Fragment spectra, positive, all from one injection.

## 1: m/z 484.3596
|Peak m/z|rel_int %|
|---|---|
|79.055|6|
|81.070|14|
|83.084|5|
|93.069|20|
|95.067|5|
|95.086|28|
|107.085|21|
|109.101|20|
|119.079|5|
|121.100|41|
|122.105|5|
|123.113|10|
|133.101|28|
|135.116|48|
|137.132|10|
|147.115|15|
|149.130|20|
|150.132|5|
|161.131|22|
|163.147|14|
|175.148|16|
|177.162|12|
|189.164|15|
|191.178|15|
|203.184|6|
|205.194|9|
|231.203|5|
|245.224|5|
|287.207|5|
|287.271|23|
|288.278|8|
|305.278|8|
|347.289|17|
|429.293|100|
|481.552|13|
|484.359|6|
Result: Ion C27H50NO6+, likely [M+NH4]+ of C27H46O6; structure open. Eluted at 9.6 min.
Peaks: 79.055 C6H7+; 81.070 C6H9+; 83.084 C6H11+; 93.069 C7H9+; 95.086 C7H11+; 107.085 C8H11+; 109.101 C8H13+; 121.100 C9H13+; 133.101 C10H13+; 135.116 C10H15+; 137.132 C10H17+; 147.115 C11H15+; 161.131 C12H17+; 163.147 C12H19+; 175.148 C13H19+; 177.162 C13H21+; 189.164 C14H21+; 191.178 C14H23+; 205.194 C15H25+; 245.224 C18H29+; 287.271 C21H35+; 484.359 precursor
Candidates for C27H46O6 [M+NH4]+, with the chance of each: CCCCCC=CCC=CCCCCCCCC(CC(COC(C)=O)OC(C)=O)OC(C)=O (in silico) (6%); CC(=O)OCCC(CCCC1(C)C(C)CCC2(C)C(COC(C)=O)CCCC12)COC(C)=O (in silico) (3%); none of these (91%)

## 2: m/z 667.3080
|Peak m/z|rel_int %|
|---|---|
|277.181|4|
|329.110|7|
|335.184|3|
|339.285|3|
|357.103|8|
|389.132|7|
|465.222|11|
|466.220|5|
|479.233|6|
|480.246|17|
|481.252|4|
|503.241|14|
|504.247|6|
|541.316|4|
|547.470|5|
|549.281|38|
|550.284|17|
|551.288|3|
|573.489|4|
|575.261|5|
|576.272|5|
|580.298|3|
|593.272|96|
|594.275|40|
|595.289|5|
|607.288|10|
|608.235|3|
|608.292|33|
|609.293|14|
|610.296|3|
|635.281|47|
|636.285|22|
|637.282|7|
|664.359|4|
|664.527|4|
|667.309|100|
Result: Ion C38H43N4O7+, likely [M+H]+ of C38H42N4O7; structure open. Eluted at 9.9 min.
Peaks: 357.103 C25H13N2O+; 466.220 C27H32NO6+; 480.246 C27H34N3O5+; 575.261 C35H35N4O4+; 593.272 C35H37N4O5+; 595.289 C35H39N4O5+; 607.288 C36H39N4O5+; 635.281 C37H39N4O6+; 667.309 precursor
Candidates for C38H42N4O7 [M+H]+, with the chance of each: COC(=O)CCC1=C(C)c2cc3[nH]c(cc4nc(cc5[nH]c(cc1n2)c(C)c5CCC(=O)OC)C(CCC(=O)OC)=C4C)c(C)c3C(C)=O (23%); C=Cc1c2[nH]c(c1C)C=C1N=C(C(=C(O)C(=O)OC)C3=NC(=CC4=NC(=C2)C(C)=C4CC)C(C)=C3C(=O)OC)C(CCC(=O)OCC)C1C (5%); CCC1=C(C)C2=NC1=CC1=C(C)C3=C(O)C(C)(C(=O)OC)C(=C4NC(=CC5=NC(=C2)C(CC(=O)OC)=C5C)C(C)C4CCC(=O)OC)C3=N1 (4%); none of these (68%)

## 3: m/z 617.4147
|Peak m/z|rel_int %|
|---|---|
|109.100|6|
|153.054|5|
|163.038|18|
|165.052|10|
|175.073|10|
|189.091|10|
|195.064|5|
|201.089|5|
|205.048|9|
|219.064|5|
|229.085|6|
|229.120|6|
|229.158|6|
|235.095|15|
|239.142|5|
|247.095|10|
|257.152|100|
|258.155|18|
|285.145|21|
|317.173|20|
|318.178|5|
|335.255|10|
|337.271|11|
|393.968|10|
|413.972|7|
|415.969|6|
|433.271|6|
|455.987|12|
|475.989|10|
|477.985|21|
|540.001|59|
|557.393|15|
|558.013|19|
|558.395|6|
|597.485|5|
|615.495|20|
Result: Ion formula probably C40H57O5+. Eluted at 9.9 min.
Peaks: 109.100 C8H13+; 153.054 C8H9O3+; 163.038 C9H7O3+; 189.091 C12H13O2+; 195.064 C10H11O4+; 201.089 C13H13O2+; 205.048 C11H9O4+; 219.064 C12H11O4+; 229.085 C14H13O3+; 229.120 C15H17O2+; 229.158 C16H21O+; 235.095 C13H15O4+; 239.142 C17H19O+; 247.095 C14H15O4+; 257.152 C17H21O2+; 285.145 C18H21O3+; 317.173 C19H25O4+; 335.255 C21H35O3+; 337.271 C21H37O3+; 433.271 C29H37O3+; 557.393 C38H53O3+

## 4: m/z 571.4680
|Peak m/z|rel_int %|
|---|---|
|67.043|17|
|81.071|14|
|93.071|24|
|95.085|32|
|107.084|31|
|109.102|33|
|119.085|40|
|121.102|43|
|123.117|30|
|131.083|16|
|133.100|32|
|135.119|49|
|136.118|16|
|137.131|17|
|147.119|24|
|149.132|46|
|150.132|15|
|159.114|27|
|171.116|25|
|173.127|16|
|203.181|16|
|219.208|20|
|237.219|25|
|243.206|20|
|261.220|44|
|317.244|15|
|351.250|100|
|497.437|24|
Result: Small ions: 121.102 C9H13+, 109.102 C8H13+, 93.071 C7H9+, 81.071 C6H9+. Eluted at 10.4 min.

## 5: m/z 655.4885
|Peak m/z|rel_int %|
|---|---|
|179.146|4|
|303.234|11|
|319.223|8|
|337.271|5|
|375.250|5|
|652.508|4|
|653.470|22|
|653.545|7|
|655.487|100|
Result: Ion formula probably C39H68NaO6+. Eluted at 10.5 min.

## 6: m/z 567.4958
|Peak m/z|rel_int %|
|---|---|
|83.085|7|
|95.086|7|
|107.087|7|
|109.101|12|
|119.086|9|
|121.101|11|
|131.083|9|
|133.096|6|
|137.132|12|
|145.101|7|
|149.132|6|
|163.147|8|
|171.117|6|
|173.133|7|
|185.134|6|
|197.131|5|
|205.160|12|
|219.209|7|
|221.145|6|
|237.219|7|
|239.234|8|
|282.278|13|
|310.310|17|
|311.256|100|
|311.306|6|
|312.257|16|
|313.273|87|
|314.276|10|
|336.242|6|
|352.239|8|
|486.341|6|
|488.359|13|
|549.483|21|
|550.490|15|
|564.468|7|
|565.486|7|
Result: Ion formula probably C35H67O5+. Eluted at 10.5 min.
Peaks: 83.085 C6H11+; 95.086 C7H11+; 109.101 C8H13+; 119.086 C9H11+; 121.101 C9H13+; 137.132 C10H17+; 145.101 C11H13+; 149.132 C11H17+; 163.147 C12H19+; 171.117 C13H15+; 173.133 C13H17+; 185.134 C14H17+; 197.131 C15H17+; 205.160 C14H21O+; 219.209 C16H27+; 237.219 C16H29O+; 239.234 C16H31O+; 311.256 C19H35O3+; 313.273 C19H37O3+; 549.483 C35H65O4+

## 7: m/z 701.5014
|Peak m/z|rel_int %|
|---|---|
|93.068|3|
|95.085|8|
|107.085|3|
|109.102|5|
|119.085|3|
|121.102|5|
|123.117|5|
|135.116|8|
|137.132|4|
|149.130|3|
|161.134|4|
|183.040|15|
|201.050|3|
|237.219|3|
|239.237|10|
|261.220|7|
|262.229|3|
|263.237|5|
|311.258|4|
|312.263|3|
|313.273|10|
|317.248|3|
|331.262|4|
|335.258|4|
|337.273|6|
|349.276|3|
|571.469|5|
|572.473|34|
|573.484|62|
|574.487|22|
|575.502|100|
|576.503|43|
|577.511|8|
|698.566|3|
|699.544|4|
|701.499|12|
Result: [M+H]+ of C39H73O8P; a weak lead is 1-palmitoyl-2-linoleoyl-glycero-3-phosphoethanol, CCCCCC=CCC=CCCCCCCCC(=O)OC(COC(=O)CCCCCCCCCCCCCCC)COP(=O)(O)OCC or something close to it. Eluted at 10.6 min.
Peaks: 95.085 C7H11+; 109.102 C8H13+; 121.102 C9H13+; 123.117 C9H15+; 135.116 C10H15+; 183.040 C5H12O5P+; 239.237 C16H31O+; 261.220 C18H29O+; 263.237 C18H31O+; 313.273 C19H37O3+; 331.262 C22H35O2+; 335.258 C21H35O3+; 337.273 C21H37O3+; 575.502 C37H67O4+
Candidates for C39H73O8P [M+H]+, with the chance of each: 1-palmitoyl-2-linoleoyl-glycero-3-phosphoethanol, CCCCCC=CCC=CCCCCCCCC(=O)OC(COC(=O)CCCCCCCCCCCCCCC)COP(=O)(O)OCC (54%); CCCCCC=CCC=CCCCCCCCC(=O)OCC(COP(=O)(O)OCC)OC(=O)CCCCCCCCCCCCCCC (13%); CCCCCC=CCC=CCCCCCCCC(=O)OC(COC(=O)C(C)CCCCCCCCCCCCC)COP(=O)(O)OCC (3%); none of these (30%)

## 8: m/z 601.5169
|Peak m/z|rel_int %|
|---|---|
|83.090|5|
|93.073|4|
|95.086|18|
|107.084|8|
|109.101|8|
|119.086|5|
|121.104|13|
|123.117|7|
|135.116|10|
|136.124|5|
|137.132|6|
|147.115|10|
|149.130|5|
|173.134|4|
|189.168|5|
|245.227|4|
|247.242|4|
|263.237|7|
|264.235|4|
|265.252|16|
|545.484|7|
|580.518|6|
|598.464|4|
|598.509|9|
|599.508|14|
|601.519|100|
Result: Ion C39H69O4+, likely [M+H-H2O]+ of C39H70O5; structure open. Eluted at 10.7 min.
Peaks: 95.086 C7H11+; 107.084 C8H11+; 109.101 C8H13+; 119.086 C9H11+; 123.117 C9H15+; 135.116 C10H15+; 137.132 C10H17+; 147.115 C11H15+; 173.134 C13H17+; 245.227 C18H29+; 247.242 C18H31+; 263.237 C18H31O+; 265.252 C18H33O+; 601.519 precursor

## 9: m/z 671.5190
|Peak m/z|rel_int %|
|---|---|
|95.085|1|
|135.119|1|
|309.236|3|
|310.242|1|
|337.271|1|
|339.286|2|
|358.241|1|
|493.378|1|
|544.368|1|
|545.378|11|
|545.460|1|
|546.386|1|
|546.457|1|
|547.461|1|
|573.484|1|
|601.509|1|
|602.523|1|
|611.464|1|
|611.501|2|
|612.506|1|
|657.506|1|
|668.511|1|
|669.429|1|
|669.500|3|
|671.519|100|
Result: Likely inorganic or metal-containing ion. This scan alone may not settle the call. Eluted at 11.0 min.

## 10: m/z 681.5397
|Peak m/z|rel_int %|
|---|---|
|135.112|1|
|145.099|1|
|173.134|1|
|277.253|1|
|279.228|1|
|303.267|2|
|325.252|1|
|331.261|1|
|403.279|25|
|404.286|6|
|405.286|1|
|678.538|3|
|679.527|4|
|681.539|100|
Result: Ranked ion formulas (unconfirmed): C39H73N2O7+ (score 0.13, explains 86%). Eluted at 11.2 min.

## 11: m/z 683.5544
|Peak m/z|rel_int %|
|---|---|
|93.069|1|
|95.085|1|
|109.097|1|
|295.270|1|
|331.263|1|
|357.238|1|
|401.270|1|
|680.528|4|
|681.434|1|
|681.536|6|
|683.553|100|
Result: Likely inorganic or metal-containing ion. Eluted at 11.3 min.

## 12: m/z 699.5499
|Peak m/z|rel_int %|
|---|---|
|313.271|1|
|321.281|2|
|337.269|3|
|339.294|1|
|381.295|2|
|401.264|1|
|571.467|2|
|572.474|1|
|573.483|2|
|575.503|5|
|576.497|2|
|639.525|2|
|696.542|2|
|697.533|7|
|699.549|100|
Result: Likely inorganic or metal-containing ion. Eluted at 11.5 min.

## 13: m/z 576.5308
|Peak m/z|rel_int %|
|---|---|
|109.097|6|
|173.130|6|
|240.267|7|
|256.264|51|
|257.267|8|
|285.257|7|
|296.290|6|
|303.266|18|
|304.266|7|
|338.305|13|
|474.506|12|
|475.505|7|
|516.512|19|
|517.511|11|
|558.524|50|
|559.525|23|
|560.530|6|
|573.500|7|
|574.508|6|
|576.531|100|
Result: Neutral losses: H2O to 558.524, C2H4O2 to 516.512. Eluted at 12.2 min.

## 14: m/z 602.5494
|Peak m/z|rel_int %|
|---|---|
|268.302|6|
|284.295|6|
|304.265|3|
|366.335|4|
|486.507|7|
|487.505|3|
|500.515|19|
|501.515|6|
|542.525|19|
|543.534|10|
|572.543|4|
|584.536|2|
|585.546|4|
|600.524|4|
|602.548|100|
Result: Neutral losses: H2O to 584.536, CH2O to 572.543, C2H4O2 to 542.525. Eluted at 12.3 min.

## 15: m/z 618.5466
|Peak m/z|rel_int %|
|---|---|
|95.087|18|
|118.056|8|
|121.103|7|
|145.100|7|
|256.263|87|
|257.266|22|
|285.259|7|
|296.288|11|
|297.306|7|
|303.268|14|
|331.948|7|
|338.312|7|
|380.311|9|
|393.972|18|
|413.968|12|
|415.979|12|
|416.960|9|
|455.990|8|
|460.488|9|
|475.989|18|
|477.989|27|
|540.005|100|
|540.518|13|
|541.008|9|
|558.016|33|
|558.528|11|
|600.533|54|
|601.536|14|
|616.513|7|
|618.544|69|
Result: Ion formula probably C39H72NO4+. Another ion of the same compound would help confirm this. Eluted at 12.9 min.

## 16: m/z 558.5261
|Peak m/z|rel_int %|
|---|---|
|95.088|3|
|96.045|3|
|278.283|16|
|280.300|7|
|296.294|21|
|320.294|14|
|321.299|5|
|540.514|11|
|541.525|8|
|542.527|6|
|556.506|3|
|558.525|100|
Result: A weak lead: Cer 37:3;O2, C37H69NO3, [M+H-H2O]+. Eluted at 13.1 min.
Peaks: 96.045 C5H6NO+; 278.283 C19H36N+; 280.300 C19H38N+; 296.294 C19H38NO+; 320.294 C21H38NO+; 540.514 C37H66NO+; 558.525 precursor

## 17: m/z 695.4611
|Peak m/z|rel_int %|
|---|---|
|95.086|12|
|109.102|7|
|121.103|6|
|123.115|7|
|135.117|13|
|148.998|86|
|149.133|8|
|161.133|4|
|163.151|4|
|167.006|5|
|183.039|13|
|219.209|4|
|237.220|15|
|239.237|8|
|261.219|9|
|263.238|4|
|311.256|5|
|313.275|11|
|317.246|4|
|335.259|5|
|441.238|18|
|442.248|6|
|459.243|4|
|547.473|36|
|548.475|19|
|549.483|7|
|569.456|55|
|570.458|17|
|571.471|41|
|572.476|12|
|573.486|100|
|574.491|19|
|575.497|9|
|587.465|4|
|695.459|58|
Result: [M+Na]+ of C37H69O8P; a weak lead is CCCCCCC=CCCCCCCCC(=O)OCC(COP(=O)(O)OCC)OC(=O)CCCCCCCC=CCCCCCC or something close to it. Another ion of the same compound would help confirm this. Eluted at 13.1 min.
Peaks: 95.086 C7H11+; 109.102 C8H13+; 135.117 C10H15+; 149.133 C11H17+; 239.237 C16H31O+; 313.275 C19H37O3+; 459.243 C21H41NaO7P+; 571.471 C35H64NaO4+; 573.486 C35H66NaO4+; 695.459 precursor

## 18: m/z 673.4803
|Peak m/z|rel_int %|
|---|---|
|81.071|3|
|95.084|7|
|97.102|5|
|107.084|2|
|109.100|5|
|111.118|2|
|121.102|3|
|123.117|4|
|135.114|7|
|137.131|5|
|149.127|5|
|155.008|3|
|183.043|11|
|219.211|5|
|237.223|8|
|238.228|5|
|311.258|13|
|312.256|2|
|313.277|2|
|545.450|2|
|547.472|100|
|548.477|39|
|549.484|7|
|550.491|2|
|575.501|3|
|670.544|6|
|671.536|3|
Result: [M+H]+ of C37H69O8P; a weak lead is CCCCCCC=CCCCCCCCC(=O)OCC(COP(=O)(O)OCC)OC(=O)CCCCCCCC=CCCCCCC or something close to it. Eluted at 13.1 min.
Peaks: 95.084 C7H11+; 97.102 C7H13+; 109.100 C8H13+; 123.117 C9H15+; 137.131 C10H17+; 219.211 C16H27+; 237.223 C16H29O+; 311.258 C19H35O3+; 547.472 C35H63O4+
Candidates for C37H69O8P [M+H]+, with the chance of each: CCCCCCC=CCCCCCCCC(=O)OCC(COP(=O)(O)OCC)OC(=O)CCCCCCCC=CCCCCCC (54%); CCCCCC=CCCCCCCCC(=O)OCC(COP(=O)(O)OCC)OC(=O)CCCCCCCC=CCCCCCCC (6%); CCCCCC=CCC=CCCCCCCCC(=O)OC(COC(=O)CCCCCCCCCCCCC)COP(=O)(O)OCC (5%); CCCC=CCCCCCCCC(=O)OCC(COP(=O)(O)OCC)OC(=O)CCCCCCCC=CCCCCCCCCC (4%); none of these (31%)

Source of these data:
Source given for the study: food metagenome
Instrument: maXis
Material: avocado
Method: dilution 1x
Study: GFOP - subsets - Qemistree
